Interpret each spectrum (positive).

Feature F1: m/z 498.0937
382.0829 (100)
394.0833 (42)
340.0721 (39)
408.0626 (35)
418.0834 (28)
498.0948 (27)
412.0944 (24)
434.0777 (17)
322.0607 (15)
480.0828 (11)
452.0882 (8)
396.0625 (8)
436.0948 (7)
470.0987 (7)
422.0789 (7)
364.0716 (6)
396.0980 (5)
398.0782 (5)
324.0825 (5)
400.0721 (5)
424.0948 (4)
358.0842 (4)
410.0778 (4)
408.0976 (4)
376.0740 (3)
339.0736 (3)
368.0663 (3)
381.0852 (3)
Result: Losses from the precursor: H2O to 480.0828, CH2O2 + H2O to 434.0777, C3H2O3 to 412.0944, C6H8O6 to 322.0607. Tentative formulas, best first: C26H16N3O8+ (100% of fragment height). If right, neutral C26H15N3O8, [M+H]+. Under C26H16N3O8+: assigned ions: 480.0828 C26H14N3O7+, 470.0987 C25H16N3O7+, 452.0882 C25H14N3O6+, 436.0948 C25H14N3O5+, 412.0944 C23H14N3O5+, 398.0782 C22H12N3O5+, 396.0980 C23H14N3O4+, 394.0833 C23H12N3O4+, 382.0829 C22H12N3O4+. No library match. CE 20.

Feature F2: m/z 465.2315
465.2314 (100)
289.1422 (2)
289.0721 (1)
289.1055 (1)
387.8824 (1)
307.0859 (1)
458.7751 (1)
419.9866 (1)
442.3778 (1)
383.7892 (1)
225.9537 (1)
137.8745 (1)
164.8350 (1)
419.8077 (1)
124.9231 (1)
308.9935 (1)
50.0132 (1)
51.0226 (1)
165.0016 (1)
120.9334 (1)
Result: Tentative composition C19H38NaO11+. This ion alone may not settle the call. CE 20.

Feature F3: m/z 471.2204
295.1883 (100) "C15H28NaO4+"
471.2211 (41) "precursor"
295.1521 (15) "C14H24NaO5+"
277.1776 (11) "C15H26NaO3+"
178.2260 (6)
169.0605 (6)
303.1704 (4)
382.1997 (3)
147.1552 (3)
405.1108 (3)
415.6939 (3)
116.9643 (3)
429.4060 (3)
382.9574 (3)
418.6573 (3)
282.9033 (3)
366.3557 (3)
411.1694 (3)
152.1035 (3)
Result: Tentative composition C21H36NaO10+. CE 20.

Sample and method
Organism listed for the study: Homo sapiens
Study: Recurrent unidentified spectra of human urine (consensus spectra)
